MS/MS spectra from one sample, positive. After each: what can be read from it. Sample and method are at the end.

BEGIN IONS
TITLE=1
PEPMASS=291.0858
97.0388 12
123.0427 22 C7H7O2+
139.0381 100 C7H7O3+
139.0832 16
147.0435 18 C9H7O2+
165.0546 50 C9H9O3+
174.1008 11
176.0643 18
180.0813 14
207.0690 41
224.8965 28
233.8955 16
272.9170 14
291.0888 67 C15H15O6+ precursor
END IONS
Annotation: Likely formula C15H14O6 ([M+H]+, ion C15H15O6+). Likely class: Flavonoids. Confidence 0.86. Retention 117 s.
Candidates for C15H14O6 [M+H]+, with the chance of each: epicatechin, Oc1cc(O)c2c(c1)OC(c1ccc(O)c(O)c1)C(O)C2 29% | O=C1C=CC(C2Oc3cc(O)cc(O)c3CC2O)CC1=O 5% | Oc1cc(O)c2c(c1)OC(c1cc(O)c(O)c(O)c1)CC2 4% | other 62%

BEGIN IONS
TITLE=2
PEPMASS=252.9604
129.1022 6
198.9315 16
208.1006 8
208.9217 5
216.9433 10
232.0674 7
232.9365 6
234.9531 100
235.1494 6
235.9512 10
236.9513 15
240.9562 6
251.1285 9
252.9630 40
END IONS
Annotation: Likely inorganic or metal-containing ion. Confidence 0.80. Retention 118 s.

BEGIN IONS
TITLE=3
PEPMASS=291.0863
123.0440 51 C7H7O2+
139.0404 100 C7H7O3+
147.0403 10
151.0385 13 C8H7O3+
161.0567 39
163.0441 10
165.0530 60 C9H9O3+
184.9919 17
207.0679 20
228.8928 9
250.0848 11
253.0668 12
289.0951 9
291.0882 44 C15H15O6+ precursor
END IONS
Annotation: Likely formula C15H14O6 ([M+H]+, ion C15H15O6+). A better scan would help confirm this. Confidence 0.88. Retention 119 s.
Candidates for C15H14O6 [M+H]+, with the chance of each: epicatechin, Oc1cc(O)c2c(c1)OC(c1ccc(O)c(O)c1)C(O)C2 32% | 3`,4,4`,5,7-Pentahydroxyflavan, Oc1cc(O)c2c(c1)OC(c1ccc(O)c(O)c1)CC2O 5% | 2-(2,3-dihydroxyphenyl)-3,4-dihydro-2H-chromene-3,5,7-triol, Oc1cc(O)c2c(c1)OC(c1cccc(O)c1O)C(O)C2 3% | other 60%

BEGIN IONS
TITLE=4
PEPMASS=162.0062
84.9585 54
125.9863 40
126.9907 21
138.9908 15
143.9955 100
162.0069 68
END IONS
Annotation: Likely inorganic or metal-containing ion. A better scan would help confirm this. Confidence 0.63. Retention 119 s.

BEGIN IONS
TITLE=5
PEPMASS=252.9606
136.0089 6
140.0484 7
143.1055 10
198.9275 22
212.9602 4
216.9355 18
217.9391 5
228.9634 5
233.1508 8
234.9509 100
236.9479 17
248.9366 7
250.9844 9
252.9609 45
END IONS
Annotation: Likely inorganic or metal-containing ion. Confidence 0.80. Retention 119 s.

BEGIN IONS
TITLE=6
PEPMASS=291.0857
123.0421 80
139.0386 100 C7H7O3+
147.0457 52 C9H7O2+
148.0440 16
159.0426 12 C10H7O2+
161.0611 38 C10H9O2+
165.0598 24
169.0541 12
179.0721 20 C10H11O3+
206.9853 14
207.0652 10 C11H11O4+
208.0708 14
264.9696 13
291.0853 88 C15H15O6+ precursor
END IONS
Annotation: Likely formula C15H14O6 ([M+H]+, ion C15H15O6+). A better scan would help confirm this. Confidence 0.84. Retention 120 s.
Candidates for C15H14O6 [M+H]+, with the chance of each: epicatechin, Oc1cc(O)c2c(c1)OC(c1ccc(O)c(O)c1)C(O)C2 23% | 3`,4,4`,5,7-Pentahydroxyflavan, Oc1cc(O)c2c(c1)OC(c1ccc(O)c(O)c1)CC2O 3% | other 74%

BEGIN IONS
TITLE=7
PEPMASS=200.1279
95.0842 11 C7H11+
97.0990 5
109.0663 6 C7H9O+
112.1100 11
154.1224 100 C9H16NO+
154.1590 4
155.1275 7
176.9846 6
177.0204 4
177.9785 3
181.9894 7
182.9780 3
194.9901 6
200.1286 49 C10H18NO3+ precursor
END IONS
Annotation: Composition C10H18NO3+; not identified further. A better scan would help confirm this. Confidence 0.95. Retention 123 s.

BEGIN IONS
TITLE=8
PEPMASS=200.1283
95.0881 8
100.1099 7
125.0019 4
153.0950 3
154.1217 100 C9H16NO+
155.1253 6
176.9848 3
178.9970 4
182.1114 2
200.1267 43 C10H18NO3+ precursor
END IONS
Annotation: Likely formula C10H17NO3 ([M+H]+, ion C10H18NO3+). Likely class: Carboxylic acids and derivatives. A better scan would help confirm this. Confidence 0.89. Retention 124 s.

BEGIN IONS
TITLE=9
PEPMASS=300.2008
89.0560 3
133.0855 24 C6H13O3+
139.0392 5 C7H7O3+
151.0928 3
177.1116 9
245.8995 3
251.9039 3
259.0551 3
261.1183 4
281.0117 3
283.1758 100 C12H27O7+
284.1813 11
288.9991 3
300.2048 3 C12H30NO7+ precursor
END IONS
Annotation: Ion formula probably C12H30NO7+. Another ion of the same compound would help confirm this. Confidence 0.82. Retention 124 s.

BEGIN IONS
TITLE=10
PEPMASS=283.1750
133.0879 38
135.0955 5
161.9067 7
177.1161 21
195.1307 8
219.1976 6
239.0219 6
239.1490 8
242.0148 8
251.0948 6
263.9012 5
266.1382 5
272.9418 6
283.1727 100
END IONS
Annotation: [M+H]+ of C12H26O7; a weak lead is Hexaethylene glycol, OCCOCCOCCOCCOCCOCCO or something close to it. Retention 124 s.

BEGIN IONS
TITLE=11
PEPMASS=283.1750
89.0474 5
89.0619 17
107.0705 5 C4H11O3+
133.0863 40 C6H13O3+
168.0888 4
177.1142 26 C8H17O4+
177.1820 5
213.0858 5
221.1407 8 C10H21O5+
228.9481 5
238.1359 4
239.1456 5
268.8749 3
283.1759 100 C12H27O7+ precursor
END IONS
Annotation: [M+H]+ of C12H26O7; a weak lead is Hexaethylene glycol, OCCOCCOCCOCCOCCOCCO or something close to it. Likely class: Organooxygen compounds. A better scan would help confirm this. Confidence 0.56. Retention 128 s.
Candidates for C12H26O7 [M+H]+, with the chance of each: Hexaethylene glycol, OCCOCCOCCOCCOCCOCCO 35% | other 65%

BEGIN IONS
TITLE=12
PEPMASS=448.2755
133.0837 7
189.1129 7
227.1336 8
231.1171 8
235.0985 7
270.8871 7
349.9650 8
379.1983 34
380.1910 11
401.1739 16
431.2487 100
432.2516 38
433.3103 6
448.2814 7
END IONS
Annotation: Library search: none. Candidate ion formulas, none certain: C22H42NO6S+ (56% of fragment height). Precursor loses NH3 to 431.2487. Retention 136 s.

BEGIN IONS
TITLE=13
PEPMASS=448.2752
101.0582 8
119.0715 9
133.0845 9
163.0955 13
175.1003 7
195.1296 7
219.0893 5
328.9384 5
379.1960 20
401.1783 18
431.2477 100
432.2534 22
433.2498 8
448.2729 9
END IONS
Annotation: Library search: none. Candidate ion formulas, none certain: C22H42NO6S+ (69% of fragment height). Precursor loses NH3 to 431.2477. Retention 137 s.

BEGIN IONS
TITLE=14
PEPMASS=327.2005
89.0594 25 C4H9O2+
107.0700 6 C4H11O3+
117.0741 4
133.0863 39 C6H13O3+
135.0025 4
177.1126 16 C8H17O4+
203.0501 3
221.1366 10 C10H21O5+
239.1458 5
269.0680 4
283.1736 6 C12H27O7+
285.2731 4
325.2040 3
327.2021 100 C14H31O8+ precursor
END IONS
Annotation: [M+H]+ of C14H30O8; best candidate, uncertain: heptaethylene glycol, OCCOCCOCCOCCOCCOCCOCCO. A better scan would help confirm this. Confidence 0.57. Retention 138 s.
Candidates for C14H30O8 [M+H]+, with the chance of each: heptaethylene glycol, OCCOCCOCCOCCOCCOCCOCCO 57% | CCOC(O)COCCOCCOCCOCCOCCO 4% | other 39%

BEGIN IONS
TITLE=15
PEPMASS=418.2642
101.0590 6 C5H9O2+
133.0865 7 C6H13O3+
145.0870 5 C7H13O3+
177.1125 6 C8H17O4+
189.1122 5 C9H17O4+
195.1192 3
207.1211 2
313.1841 2
401.2387 100 C17H37O10+
402.2428 20
403.2455 3
418.2659 17 C17H40NO10+ precursor
END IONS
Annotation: Likely formula C17H36O10 ([M+NH4]+, ion C17H40NO10+). Confidence 0.86. Retention 140 s.
Candidates for C17H36O10 [M+NH4]+, with the chance of each: OCCOCCOCCOCCOCC(O)COCCOCCOCCO (in silico) 6% | OCCOCCOCCOCCOCCOCC(O)COCCOCCO (in silico) 5% | other 89%

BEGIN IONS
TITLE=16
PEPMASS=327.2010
89.0570 20
133.0863 77 C6H13O3+ (piece *CCOCCOCCO)
177.1144 24 C8H17O4+ (piece *CCOCCOCCOCCO)
189.1154 6
210.9919 7
223.0965 8
239.1490 26 C10H23O6+ (piece *OCCOCCOCCOCCOCCO)
240.1392 6
267.2647 6
283.1793 17
285.0664 8
301.0042 11
308.8970 6
327.2029 100 C14H31O8+ precursor
END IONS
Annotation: [M+H]+ of C14H30O8, probably heptaethylene glycol, OCCOCCOCCOCCOCCOCCOCCO. Likely class: Organooxygen compounds. A better scan would help confirm this. Confidence 0.74. Retention 140 s.
Candidates for C14H30O8 [M+H]+, with the chance of each: heptaethylene glycol, OCCOCCOCCOCCOCCOCCOCCO 74% | other 26%

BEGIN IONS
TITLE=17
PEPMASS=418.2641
89.0616 8 C4H9O2+
133.0862 7 C6H13O3+
145.0881 8
177.1103 4 C8H17O4+
189.1087 2
295.1728 4
357.2162 4 C15H33O9+
401.2376 100 C17H37O10+
401.3269 3
402.2400 15
403.2422 5
418.2661 18 C17H40NO10+ precursor
END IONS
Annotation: Likely formula C17H36O10 ([M+NH4]+, ion C17H40NO10+). Likely class: Glycerolipids. Confidence 0.85. Retention 144 s.
Candidates for C17H36O10 [M+NH4]+, with the chance of each: OCCOCCOCCOCCOCC(O)COCCOCCOCCO (in silico) 6% | OCCOCCOCCOCCOCCOCC(O)COCCOCCO (in silico) 5% | other 89%

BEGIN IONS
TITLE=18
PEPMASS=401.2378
101.0596 10 C5H9O2+
133.0865 43 C6H13O3+
145.0811 5
153.0533 5 C8H9O3+
177.1096 11
178.1151 11
189.1075 7
195.1235 6 C8H19O5+
207.1212 8 C9H19O5+
239.1474 10 C10H23O6+
251.1512 5 C11H23O6+
313.1852 6 C13H29O8+
328.8141 4
401.2387 100 C17H37O10+ precursor
END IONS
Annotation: Likely formula C17H36O10 ([M+H]+, ion C17H37O10+). A better scan would help confirm this. Confidence 0.90. Retention 144 s.

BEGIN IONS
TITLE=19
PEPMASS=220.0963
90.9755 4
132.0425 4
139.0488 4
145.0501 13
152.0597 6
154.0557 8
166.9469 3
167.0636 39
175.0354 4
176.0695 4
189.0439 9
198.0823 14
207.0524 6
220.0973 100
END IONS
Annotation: Ion formula probably C12H14NO3+. A better scan would help confirm this. Retention 144 s.

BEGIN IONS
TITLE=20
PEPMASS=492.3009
101.0614 10 C5H9O2+
133.0858 12 C6H13O3+
146.0882 5
195.1254 8
257.1179 8 C16H17O3+
290.0606 6
302.1666 5
423.2240 6
431.2454 8 C18H39O11+
445.2007 6
446.2002 5
475.2713 100 C20H43O12+
476.2770 18
492.2953 8
END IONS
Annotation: Ion formula probably C20H46NO12+. Confidence 0.68. Retention 146 s.
Candidates for C20H42O12 [M+NH4]+, with the chance of each: OCC(O)COCCOCCOCCOCCOCCOCCOCCOCC(O)CO (in silico) 5% | OCCOCCOCCOCC(O)COCCOCC(O)COCCOCCOCCO (in silico) 3% | OCCOCC(COCCOCCOCCOCC(COCCO)OCCO)OCCO (in silico) 3% | other 89%

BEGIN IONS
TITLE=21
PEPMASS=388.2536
89.0601 8 C4H9O2+ (piece *CCOCCO)
133.0858 12 C6H13O3+ (piece *CCOCCOCCO)
177.1135 8 C8H17O4+ (piece *CCOCCOCCOCCO)
207.1355 3
221.1366 3
283.1778 4
327.2046 4
371.2278 100 C16H35O9+
372.2319 15
373.2321 2
388.2540 22 C16H38NO9+ precursor
END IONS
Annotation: [M+NH4]+ of C16H34O9, probably Octaethylene glycol, OCCOCCOCCOCCOCCOCCOCCOCCO. Likely class: Organooxygen compounds. Confidence 0.89. Retention 146 s.
Candidates for C16H34O9 [M+NH4]+, with the chance of each: Octaethylene glycol, OCCOCCOCCOCCOCCOCCOCCOCCO 89% | other 11%

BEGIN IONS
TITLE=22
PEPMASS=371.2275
89.0591 12 C4H9O2+ (piece *CCOCCO)
133.0856 51 C6H13O3+ (piece *CCOCCOCCO)
134.0864 4
151.0977 4 C6H15O4+ (piece *OCCOCCOCCO)
175.0968 7 C8H15O4+
177.1120 31 C8H17O4+ (piece *CCOCCOCCOCCO)
178.1133 6
221.1431 4
239.1439 4
262.1260 4
283.1727 8 C12H27O7+ (piece *OCCOCCOCCOCCOCCOCCO)
316.0854 4
327.2000 10 C14H31O8+
371.2279 100 C16H35O9+ precursor
END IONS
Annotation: [M+H]+ of C16H34O9, probably Octaethylene glycol, OCCOCCOCCOCCOCCOCCOCCOCCO. Likely class: Organooxygen compounds. Confidence 0.82. Retention 147 s.
Candidates for C16H34O9 [M+H]+, with the chance of each: Octaethylene glycol, OCCOCCOCCOCCOCCOCCOCCOCCO 82% | other 18%

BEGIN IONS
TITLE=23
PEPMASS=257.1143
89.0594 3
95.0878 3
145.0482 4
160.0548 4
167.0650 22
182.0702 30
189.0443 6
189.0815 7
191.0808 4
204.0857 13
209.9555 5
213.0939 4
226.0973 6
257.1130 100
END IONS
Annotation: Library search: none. Candidate ion formulas, none certain: C11H17N2O5+ (57% of fragment height). By mass alone: 89.0594 C4H9O2+. Retention 147 s.

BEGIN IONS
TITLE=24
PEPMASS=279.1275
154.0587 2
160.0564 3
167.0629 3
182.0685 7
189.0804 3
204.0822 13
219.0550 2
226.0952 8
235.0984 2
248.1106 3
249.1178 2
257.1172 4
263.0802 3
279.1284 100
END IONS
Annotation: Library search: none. No confident formula. Precursor loses CH2O to 249.1178. Retention 151 s.

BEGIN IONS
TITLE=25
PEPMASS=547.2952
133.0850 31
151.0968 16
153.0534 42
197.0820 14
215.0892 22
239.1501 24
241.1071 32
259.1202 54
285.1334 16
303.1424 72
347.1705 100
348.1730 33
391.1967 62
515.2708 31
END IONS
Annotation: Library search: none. No confident formula. Precursor loses CH4O to 515.2708. Retention 152 s.

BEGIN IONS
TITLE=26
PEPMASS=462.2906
89.0586 7 C4H9O2+
115.0460 6
133.0860 26 C6H13O3+
145.0957 7
173.0919 8
279.1771 8
308.0371 7
316.1387 8
386.8623 8
387.1869 6
405.1509 6
445.2634 100 C19H41O11+
446.2684 17
462.2873 14 C19H44NO11+ precursor
END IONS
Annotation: Likely formula C19H40O11 ([M+NH4]+, ion C19H44NO11+). Likely class: Glycerolipids. A better scan would help confirm this. Confidence 0.91. Retention 153 s.

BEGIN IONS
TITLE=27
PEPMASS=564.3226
89.0609 21 C4H9O2+
133.0864 40 C6H13O3+
145.0864 21 C7H13O3+
171.0658 19 C8H11O4+
195.1243 27 C8H19O5+
207.1177 15 C16H15+
215.0911 22 C10H15O5+
216.0979 18
239.1528 22
259.1196 46 C12H19O6+
303.1438 52 C14H23O7+
347.1717 16
515.2712 100 C22H43O13+
516.2740 17
END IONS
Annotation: Ion formula probably C23H50NO14+. Confidence 0.58. Retention 154 s.

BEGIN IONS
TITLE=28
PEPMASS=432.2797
89.0601 13 C4H9O2+
133.0852 25 C6H13O3+
177.1105 13 C8H17O4+
195.1257 7
211.0262 8
221.1411 20
331.9410 7
342.9054 9
387.1348 8
415.2550 100 C18H39O10+
415.3065 10
416.1329 7
416.2599 22
432.2758 38 C18H42NO10+ precursor
END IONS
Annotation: Ion formula probably C18H42NO10+. A better scan would help confirm this. Confidence 0.84. Retention 157 s.

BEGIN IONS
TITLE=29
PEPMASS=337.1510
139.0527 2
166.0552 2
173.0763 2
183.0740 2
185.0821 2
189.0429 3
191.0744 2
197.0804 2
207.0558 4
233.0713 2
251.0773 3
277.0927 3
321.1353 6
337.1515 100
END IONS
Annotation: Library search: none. Candidate ion formulas, none certain: C15H21N4O5+ (82% of fragment height). Retention 161 s.

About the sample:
Species: Homo sapiens
Acquired on: maXis
Run details: clinical group: healthy; extract: ethanol-water 1:1; method: C18 reverse phase, ESI positive, maXis; material: facial skin swab
Dataset: Shiseido skin samples
